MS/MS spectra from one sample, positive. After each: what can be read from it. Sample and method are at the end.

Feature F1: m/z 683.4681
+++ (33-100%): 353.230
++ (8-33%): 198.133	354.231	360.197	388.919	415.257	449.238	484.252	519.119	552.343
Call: No confident formula. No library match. RT 245 s.

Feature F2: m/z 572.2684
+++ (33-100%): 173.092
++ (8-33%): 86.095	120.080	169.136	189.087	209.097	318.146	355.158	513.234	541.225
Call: Losses from the precursor: CH5N to 541.225. Fragments with one fitting formula: 173.092 C7H13N2O3+, 120.080 C8H10N+, 86.095 C5H12N+. Often a marker: 86.095 (leucine or isoleucine immonium); isomers are possible. No confident formula. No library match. RT 151 s.

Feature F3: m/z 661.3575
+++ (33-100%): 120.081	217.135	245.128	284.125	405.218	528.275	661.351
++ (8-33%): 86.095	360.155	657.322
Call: Fragments with one fitting formula: 120.081 C8H10N+, 86.095 C5H12N+. Often a marker: 120.081 (phenylalanine immonium), 86.095 (leucine or isoleucine immonium); isomers are possible. No confident formula. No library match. RT 173 s.

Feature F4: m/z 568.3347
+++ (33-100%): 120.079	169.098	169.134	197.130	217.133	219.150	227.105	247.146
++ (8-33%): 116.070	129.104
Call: Fragments with one fitting formula: 169.134 C9H17N2O+, 116.070 C5H10NO2+. No confident formula. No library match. RT 163 s.

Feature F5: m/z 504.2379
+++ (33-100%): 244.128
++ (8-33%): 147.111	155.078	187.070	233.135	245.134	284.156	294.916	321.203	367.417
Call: No confident formula. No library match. RT 119 s.

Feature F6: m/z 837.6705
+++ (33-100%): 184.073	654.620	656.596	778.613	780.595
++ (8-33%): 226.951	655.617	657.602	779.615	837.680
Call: Losses from the precursor: C6H12O6 to 657.602. No confident formula. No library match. RT 407 s.

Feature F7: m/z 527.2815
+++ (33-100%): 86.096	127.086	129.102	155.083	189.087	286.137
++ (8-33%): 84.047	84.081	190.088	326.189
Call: Fragments with one fitting formula: 129.102 C6H13N2O+, 86.096 C5H12N+, 84.081 C5H10N+. Often a marker: 86.096 (leucine or isoleucine immonium), 84.081 (lysine or pipecolate immonium); isomers are possible. No confident formula. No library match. RT 133 s.

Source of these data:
Source given for the study: multiple bacteria species
MS platform: maXis
Study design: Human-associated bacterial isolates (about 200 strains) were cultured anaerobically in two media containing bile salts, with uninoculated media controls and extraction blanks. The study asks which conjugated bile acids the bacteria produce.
Sample: strain: Propionibacterium sp. 5_U_42FAA; extract: methanol; medium: fecal culture medium with bile salts; material: bacterial culture; time: 72 h anaerobic incubation; method: polar C18 reverse phase, positive ESI, maXis Q-ToF
Study: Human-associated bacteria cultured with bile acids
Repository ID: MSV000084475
